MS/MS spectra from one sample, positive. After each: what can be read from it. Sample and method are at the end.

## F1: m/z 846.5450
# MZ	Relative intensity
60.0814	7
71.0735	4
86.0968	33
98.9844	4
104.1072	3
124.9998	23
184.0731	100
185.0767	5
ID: Tentatively the lipid PC 36:4;O4 (C44H80NO12P, [M+H]+). Estimated probability 0.51. Elutes at 3.4 min.
Peak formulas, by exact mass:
- 184.0731 = C5H15NO4P+
- 124.9998 = C2H6O4P+
- 86.0968 = C5H12N+
- 60.0814 = C3H10N+

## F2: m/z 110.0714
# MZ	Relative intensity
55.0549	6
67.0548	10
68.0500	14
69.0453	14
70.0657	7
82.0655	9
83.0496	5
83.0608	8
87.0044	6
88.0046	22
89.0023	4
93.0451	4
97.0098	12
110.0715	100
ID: Composition C5H8N3+; not identified further. Elutes at 3.6 min.

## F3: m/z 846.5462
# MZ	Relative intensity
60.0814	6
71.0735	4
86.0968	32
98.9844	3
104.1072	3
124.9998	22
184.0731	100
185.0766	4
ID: Tentatively the lipid PC 36:4;O4 (C44H80NO12P, [M+H]+). Estimated probability 0.51. Elutes at 3.2 min.
Peak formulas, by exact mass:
- 184.0731 = C5H15NO4P+
- 124.9998 = C2H6O4P+
- 86.0968 = C5H12N+
- 60.0814 = C3H10N+

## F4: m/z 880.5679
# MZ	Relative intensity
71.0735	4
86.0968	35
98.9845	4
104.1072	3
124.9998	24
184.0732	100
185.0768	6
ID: Ion formula probably C46H84NNaO11P+. This ion alone may not settle the call. Estimated probability 0.75. Elutes at 3.3 min.
Peak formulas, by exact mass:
- 86.0968 = C5H12N+

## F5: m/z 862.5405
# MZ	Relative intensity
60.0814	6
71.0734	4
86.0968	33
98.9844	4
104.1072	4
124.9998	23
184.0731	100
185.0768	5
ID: Low-mass fragments fit 86.0968 C5H12N+, 60.0814 C3H10N+. Elutes at 3.1 min.

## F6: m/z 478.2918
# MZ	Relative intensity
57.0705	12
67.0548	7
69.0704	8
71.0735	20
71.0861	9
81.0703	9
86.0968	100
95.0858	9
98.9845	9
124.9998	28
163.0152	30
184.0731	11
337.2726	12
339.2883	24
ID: Ion formula probably C23H45NO7P+. Estimated probability 0.77. Elutes at 2.9 min.
Peak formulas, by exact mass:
- 339.2883 = C21H39O3+
- 337.2726 = C21H37O3+
- 184.0731 = C5H15NO4P+
- 163.0152 = C5H8O4P+
- 124.9998 = C2H6O4P+
- 98.9845 = H4O4P+
- 95.0858 = C7H11+
- 86.0968 = C5H12N+
- 81.0703 = C6H9+
- 71.0861 = C5H11+
- 69.0704 = C5H9+
- 67.0548 = C5H7+
- 57.0705 = C4H9+

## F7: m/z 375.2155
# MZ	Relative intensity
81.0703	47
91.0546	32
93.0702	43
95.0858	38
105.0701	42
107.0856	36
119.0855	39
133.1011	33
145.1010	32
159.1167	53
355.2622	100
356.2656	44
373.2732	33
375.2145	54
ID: Ion formula probably C20H32NaO5+. Estimated probability 0.71. Elutes at 2.6 min.
Peak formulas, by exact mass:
- 375.2145 = C20H32NaO5+ (precursor)
- 159.1167 = C12H15+
- 145.1010 = C11H13+
- 133.1011 = C10H13+
- 119.0855 = C9H11+
- 107.0856 = C8H11+
- 105.0701 = C8H9+
- 95.0858 = C7H11+
- 93.0702 = C7H9+
- 91.0546 = C7H7+
- 81.0703 = C6H9+

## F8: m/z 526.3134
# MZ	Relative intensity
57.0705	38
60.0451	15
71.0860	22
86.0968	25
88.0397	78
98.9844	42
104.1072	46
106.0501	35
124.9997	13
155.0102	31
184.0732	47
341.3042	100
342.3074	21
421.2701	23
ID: Tentatively the lipid LPS 18:0 (C24H48NO9P, [M+H]+). Estimated probability 0.91. Elutes at 3.4 min.
Peak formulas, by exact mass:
- 421.2701 = C21H42O6P+
- 341.3042 = C21H41O3+
- 184.0732 = C5H15NO4P+
- 155.0102 = C3H8O5P+
- 124.9997 = C2H6O4P+
- 106.0501 = C3H8NO3+
- 104.1072 = C5H14NO+
- 98.9844 = H4O4P+
- 88.0397 = C3H6NO2+
- 86.0968 = C5H12N+
- 71.0860 = C5H11+
- 60.0451 = C2H6NO+
- 57.0705 = C4H9+

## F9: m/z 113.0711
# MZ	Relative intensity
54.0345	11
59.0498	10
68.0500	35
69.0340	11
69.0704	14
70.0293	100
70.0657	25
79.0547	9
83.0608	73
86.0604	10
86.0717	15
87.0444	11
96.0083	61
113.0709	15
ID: Ion C5H9N2O+, likely [M+H]+ of C5H8N2O; structure open. Estimated probability 0.85. Elutes at 3.6 min.
Peak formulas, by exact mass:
- 113.0709 = C5H9N2O+ (precursor)
- 86.0604 = C4H8NO+ (HCN lost)
- 83.0608 = C4H7N2+ (CH2O lost)
- 70.0657 = C4H8N+ (HNCO lost)
- 70.0293 = C3H4NO+ (C2H5N lost)
- 69.0340 = C4H5O+ (CH4N2 lost)
- 68.0500 = C4H6N+ (CH3NO lost)
- 59.0498 = C3H7O+ (C2H2N2 lost)
- 54.0345 = C3H4N+ (C2H5NO lost)

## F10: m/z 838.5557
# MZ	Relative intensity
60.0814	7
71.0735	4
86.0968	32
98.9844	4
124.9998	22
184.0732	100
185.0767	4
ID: Ion formula probably C44H82NNaO10P+. This ion alone may not settle the call. Estimated probability 0.77. Elutes at 3.4 min.
Peak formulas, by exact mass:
- 86.0968 = C5H12N+
- 60.0814 = C3H10N+

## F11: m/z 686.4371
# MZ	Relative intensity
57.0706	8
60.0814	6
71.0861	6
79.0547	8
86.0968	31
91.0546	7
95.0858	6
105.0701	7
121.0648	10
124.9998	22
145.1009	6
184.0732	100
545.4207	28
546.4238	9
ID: Ion formula probably C34H66NNaO9P+. Likely class: Glycerophospholipids. This ion alone may not settle the call. Estimated probability 0.82. Elutes at 3.3 min.
Peak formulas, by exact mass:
- 545.4207 = C32H58NaO5+
- 145.1009 = C11H13+
- 121.0648 = C8H9O+
- 105.0701 = C8H9+
- 95.0858 = C7H11+
- 91.0546 = C7H7+
- 86.0968 = C5H12N+
- 79.0547 = C6H7+
- 71.0861 = C5H11+
- 60.0814 = C3H10N+
- 57.0706 = C4H9+

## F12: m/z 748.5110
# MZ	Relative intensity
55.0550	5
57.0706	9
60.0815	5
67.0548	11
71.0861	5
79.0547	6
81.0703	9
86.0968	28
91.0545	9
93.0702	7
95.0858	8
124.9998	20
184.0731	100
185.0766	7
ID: Formula candidates: C39H75NO10P+ (score 0.72, explains 96%). If right, neutral C39H74NO10P, [M+H]+. Assuming C39H75NO10P+: fragments: 184.0731 C5H15NO4P+, 124.9998 C2H6O4P+, 95.0858 C7H11+, 93.0702 C7H9+, 91.0545 C7H7+, 86.0968 C5H12N+, 81.0703 C6H9+, 79.0547 C6H7+, 71.0861 C5H11+, 67.0548 C5H7+, 60.0815 C3H10N+, 57.0706 C4H9+, 55.0550 C4H7+. Elutes at 3.5 min.

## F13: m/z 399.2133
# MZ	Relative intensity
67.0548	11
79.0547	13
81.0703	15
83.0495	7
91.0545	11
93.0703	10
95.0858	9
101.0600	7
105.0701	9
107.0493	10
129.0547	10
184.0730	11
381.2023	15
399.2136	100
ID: Low-mass fragments fit 107.0493 C7H7O+, 105.0701 C8H9+, 101.0600 C5H9O2+, 95.0858 C7H11+, 93.0703 C7H9+, 91.0545 C7H7+, 83.0495 C5H7O+, 81.0703 C6H9+, 79.0547 C6H7+, 67.0548 C5H7+. Possible markers: 91.0545 (benzyl or tropylium). Formula candidates: C19H31N2O7+ (score 0.21, explains 100%). Elutes at 2.7 min.

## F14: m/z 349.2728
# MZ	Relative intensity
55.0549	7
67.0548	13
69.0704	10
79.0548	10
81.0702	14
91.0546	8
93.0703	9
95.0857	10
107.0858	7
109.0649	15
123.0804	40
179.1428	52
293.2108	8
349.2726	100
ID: [M+H]+ of C22H36O3; a weak lead is 12,15-Epoxy-13,14-dimethyleicosa-10,12,14-trienoic acid, CCCCCc1oc(C=CCCCCCCCCC(=O)O)c(C)c1C or something close to it. Estimated probability 0.53. Elutes at 3.1 min.
Peak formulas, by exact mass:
- 349.2726 = C22H37O3+ (precursor)
- 293.2108 = C18H29O3+ (C4H8 lost)
- 179.1428 = C12H19O+
- 123.0804 = C8H11O+
- 109.0649 = C7H9O+
- 107.0858 = C8H11+
- 95.0857 = C7H11+
- 93.0703 = C7H9+
- 91.0546 = C7H7+
- 81.0702 = C6H9+
- 79.0548 = C6H7+
- 69.0704 = C5H9+
- 67.0548 = C5H7+
- 55.0549 = C4H7+
Chance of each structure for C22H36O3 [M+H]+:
- 0.53 12,15-Epoxy-13,14-dimethyleicosa-10,12,14-trienoic acid, CCCCCc1oc(C=CCCCCCCCCC(=O)O)c(C)c1C
- 0.47 something else

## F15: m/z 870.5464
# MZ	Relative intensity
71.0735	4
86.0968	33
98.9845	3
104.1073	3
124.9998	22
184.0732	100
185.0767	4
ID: Ion formula probably C46H81NO12P+. Estimated probability 0.76. Elutes at 3.2 min.
Peak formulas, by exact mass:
- 184.0732 = C5H15NO4P+
- 124.9998 = C2H6O4P+
- 86.0968 = C5H12N+
Chance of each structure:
- 0.15 CCCCCC(O)C=CC1C(=O)CC(O)C1CCCCCCC(=O)OC(COC(=O)CCCCCCCCc1oc(CCC)c(C)c1C)COP(=O)(O)OCC[N+](C)(C)C as [M+H]+
- 0.08 CCCCCC(O)C=CC1C(=O)CC(O)C1CCCCCCC(=O)OCC(COP(=O)(O)OCC[N+](C)(C)C)OC(=O)CCCCCCCCc1oc(CCC)c(C)c1C as [M+H]+
- 0.03 CCC=CCC(C=CC1C2CC(OO2)C1CC=CCCCC(=O)OC(COC(=O)CCCCCCCC=CCCCCCCCC)COP(=O)([O-])OCC[N+](C)(C)C)OO as [M+H]+
- 0.74 something else

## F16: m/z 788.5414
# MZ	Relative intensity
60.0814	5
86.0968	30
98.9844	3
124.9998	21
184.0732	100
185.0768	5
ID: Probably PS 36:2, C42H78NO10P, as [M+H]+. Estimated probability 0.85. Elutes at 3.4 min.
Peak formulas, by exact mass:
- 184.0732 = C5H15NO4P+
- 124.9998 = C2H6O4P+
- 86.0968 = C5H12N+
- 60.0814 = C3H10N+

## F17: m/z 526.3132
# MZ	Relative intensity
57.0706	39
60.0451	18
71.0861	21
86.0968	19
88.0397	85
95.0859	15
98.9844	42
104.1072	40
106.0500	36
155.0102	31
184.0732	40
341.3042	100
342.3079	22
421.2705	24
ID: Tentatively the lipid LPS 18:0 (C24H48NO9P, [M+H]+). Estimated probability 0.91. Elutes at 3.6 min.
Peak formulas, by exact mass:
- 421.2705 = C21H42O6P+
- 341.3042 = C21H41O3+
- 184.0732 = C5H15NO4P+
- 155.0102 = C3H8O5P+
- 106.0500 = C3H8NO3+
- 104.1072 = C5H14NO+
- 98.9844 = H4O4P+
- 95.0859 = C7H11+
- 88.0397 = C3H6NO2+
- 86.0968 = C5H12N+
- 71.0861 = C5H11+
- 60.0451 = C2H6NO+
- 57.0706 = C4H9+

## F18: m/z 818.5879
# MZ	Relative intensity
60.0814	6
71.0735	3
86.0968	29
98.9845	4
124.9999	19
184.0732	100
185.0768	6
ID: Tentatively the lipid PC 36:2;O2 (C44H84NO10P, [M+H]+). Estimated probability 0.68. Elutes at 3.6 min.
Peak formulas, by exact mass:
- 184.0732 = C5H15NO4P+
- 124.9999 = C2H6O4P+
- 86.0968 = C5H12N+
- 60.0814 = C3H10N+

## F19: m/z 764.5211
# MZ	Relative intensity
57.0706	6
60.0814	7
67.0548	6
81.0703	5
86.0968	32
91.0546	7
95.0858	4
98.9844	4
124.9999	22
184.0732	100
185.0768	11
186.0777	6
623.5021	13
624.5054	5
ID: Ion formula probably C43H75NO8P+. Estimated probability 0.76. Elutes at 3.3 min.
Peak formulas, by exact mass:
- 184.0732 = C5H15NO4P+
- 124.9999 = C2H6O4P+
- 98.9844 = H4O4P+
- 95.0858 = C7H11+
- 91.0546 = C7H7+
- 86.0968 = C5H12N+
- 81.0703 = C6H9+
- 67.0548 = C5H7+
- 60.0814 = C3H10N+
- 57.0706 = C4H9+

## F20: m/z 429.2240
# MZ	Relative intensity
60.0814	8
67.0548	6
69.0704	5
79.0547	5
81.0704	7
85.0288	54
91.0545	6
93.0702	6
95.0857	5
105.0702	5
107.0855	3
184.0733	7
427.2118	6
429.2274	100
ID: Ion formula probably C23H34NaO6+. Estimated probability 0.69. Elutes at 2.6 min.
Peak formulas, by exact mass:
- 429.2274 = C23H34NaO6+ (precursor)
- 184.0733 = C9H12O4+•
- 107.0855 = C8H11+
- 105.0702 = C8H9+
- 95.0857 = C7H11+
- 93.0702 = C7H9+
- 91.0545 = C7H7+
- 85.0288 = C4H5O2+
- 81.0704 = C6H9+
- 79.0547 = C6H7+
- 69.0704 = C5H9+
- 67.0548 = C5H7+

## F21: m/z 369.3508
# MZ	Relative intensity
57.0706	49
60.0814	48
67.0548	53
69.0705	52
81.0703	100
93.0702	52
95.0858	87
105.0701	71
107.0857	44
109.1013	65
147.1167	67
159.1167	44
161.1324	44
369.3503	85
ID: Low-mass fragments fit 161.1324 C12H17+, 159.1167 C12H15+, 147.1167 C11H15+, 109.1013 C8H13+, 107.0857 C8H11+, 105.0701 C8H9+, 95.0858 C7H11+, 93.0702 C7H9+, 81.0703 C6H9+, 69.0705 C5H9+, 67.0548 C5H7+, 60.0814 C3H10N+, 57.0706 C4H9+. Elutes at 3.6 min.

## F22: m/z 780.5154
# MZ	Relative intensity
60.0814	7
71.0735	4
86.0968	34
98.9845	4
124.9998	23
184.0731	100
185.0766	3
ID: Low-mass fragments fit 86.0968 C5H12N+, 60.0814 C3H10N+. Elutes at 3.3 min.

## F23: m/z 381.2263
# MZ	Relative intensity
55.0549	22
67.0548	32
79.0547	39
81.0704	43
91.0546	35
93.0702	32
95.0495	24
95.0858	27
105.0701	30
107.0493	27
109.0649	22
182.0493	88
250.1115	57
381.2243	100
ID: Low-mass fragments fit 105.0701 C8H9+, 95.0858 C7H11+, 95.0495 C6H7O+, 93.0702 C7H9+, 91.0546 C7H7+, 81.0704 C6H9+, 79.0547 C6H7+, 67.0548 C5H7+, 55.0549 C4H7+. Possible markers: 91.0546 (benzyl or tropylium). Elutes at 2.6 min.

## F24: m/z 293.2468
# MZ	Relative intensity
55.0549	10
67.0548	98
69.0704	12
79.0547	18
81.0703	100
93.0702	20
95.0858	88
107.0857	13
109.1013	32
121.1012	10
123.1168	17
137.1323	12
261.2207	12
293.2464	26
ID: Tentatively the lipid FA 18:3 methyl ester (C19H32O2, [M+H]+). Estimated probability 0.84. Elutes at 3.2 min.
Peak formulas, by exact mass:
- 293.2464 = C19H33O2+ (precursor)
- 261.2207 = C18H29O+ (CH4O lost)
- 137.1323 = C10H17+
- 123.1168 = C9H15+
- 121.1012 = C9H13+
- 109.1013 = C8H13+
- 107.0857 = C8H11+
- 95.0858 = C7H11+
- 93.0702 = C7H9+
- 81.0703 = C6H9+
- 79.0547 = C6H7+
- 69.0704 = C5H9+
- 67.0548 = C5H7+
- 55.0549 = C4H7+

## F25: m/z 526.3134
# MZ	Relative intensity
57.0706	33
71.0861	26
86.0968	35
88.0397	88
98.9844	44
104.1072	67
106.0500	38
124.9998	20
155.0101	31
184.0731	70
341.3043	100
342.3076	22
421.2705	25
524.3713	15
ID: Tentatively the lipid LPS 18:0 (C24H48NO9P, [M+H]+). Estimated probability 0.91. Elutes at 3.2 min.
Peak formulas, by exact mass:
- 421.2705 = C21H42O6P+
- 341.3043 = C21H41O3+
- 184.0731 = C5H15NO4P+
- 155.0101 = C3H8O5P+
- 124.9998 = C2H6O4P+
- 106.0500 = C3H8NO3+
- 104.1072 = C5H14NO+
- 98.9844 = H4O4P+
- 88.0397 = C3H6NO2+
- 86.0968 = C5H12N+
- 71.0861 = C5H11+
- 57.0706 = C4H9+

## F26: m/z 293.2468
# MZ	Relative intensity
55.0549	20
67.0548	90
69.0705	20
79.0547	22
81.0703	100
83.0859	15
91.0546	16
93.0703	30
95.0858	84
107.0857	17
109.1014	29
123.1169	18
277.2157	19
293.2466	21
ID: Tentatively the lipid FA 18:3 methyl ester (C19H32O2, [M+H]+). Estimated probability 0.83. Elutes at 3.3 min.
Peak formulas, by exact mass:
- 293.2466 = C19H33O2+ (precursor)
- 277.2157 = C18H29O2+ (CH4 lost)
- 123.1169 = C9H15+
- 109.1014 = C8H13+
- 107.0857 = C8H11+
- 95.0858 = C7H11+
- 93.0703 = C7H9+
- 91.0546 = C7H7+
- 83.0859 = C6H11+
- 81.0703 = C6H9+
- 79.0547 = C6H7+
- 69.0705 = C5H9+
- 67.0548 = C5H7+
- 55.0549 = C4H7+

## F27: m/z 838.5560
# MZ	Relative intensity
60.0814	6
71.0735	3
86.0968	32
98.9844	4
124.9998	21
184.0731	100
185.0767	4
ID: Low-mass fragments fit 86.0968 C5H12N+, 60.0814 C3H10N+. Elutes at 3.6 min.

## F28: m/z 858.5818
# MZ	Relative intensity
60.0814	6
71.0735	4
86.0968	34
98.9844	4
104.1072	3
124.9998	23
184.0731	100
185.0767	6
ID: Ion formula probably C46H85NO11P+. Estimated probability 0.80. Elutes at 3.5 min.
Peak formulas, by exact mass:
- 184.0731 = C5H15NO4P+
- 124.9998 = C2H6O4P+
- 86.0968 = C5H12N+
- 60.0814 = C3H10N+

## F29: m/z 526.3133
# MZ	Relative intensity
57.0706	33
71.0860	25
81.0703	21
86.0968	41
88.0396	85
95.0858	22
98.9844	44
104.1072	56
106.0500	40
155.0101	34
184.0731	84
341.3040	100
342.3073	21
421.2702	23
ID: Tentatively the lipid LPS 18:0 (C24H48NO9P, [M+H]+). Estimated probability 0.57. Elutes at 2.8 min.
Peak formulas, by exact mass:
- 421.2702 = C21H42O6P+
- 341.3040 = C21H41O3+
- 184.0731 = C5H15NO4P+
- 155.0101 = C3H8O5P+
- 106.0500 = C3H8NO3+
- 104.1072 = C5H14NO+
- 98.9844 = H4O4P+
- 95.0858 = C7H11+
- 88.0396 = C3H6NO2+
- 86.0968 = C5H12N+
- 81.0703 = C6H9+
- 71.0860 = C5H11+
- 57.0706 = C4H9+

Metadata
Organism or sample type: Mus musculus
Mass spectrometer: Q Exactive Plus
Study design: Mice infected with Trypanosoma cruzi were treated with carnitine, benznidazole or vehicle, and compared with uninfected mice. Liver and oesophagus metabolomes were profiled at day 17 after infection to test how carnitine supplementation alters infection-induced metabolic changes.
This injection: material: liver; method: C8 column, positive mode, Q Exactive Plus; health: acute Chagas disease; treatment: infected, benznidazole; strain: C3H/HeJ; time: 17 days after infection
Study: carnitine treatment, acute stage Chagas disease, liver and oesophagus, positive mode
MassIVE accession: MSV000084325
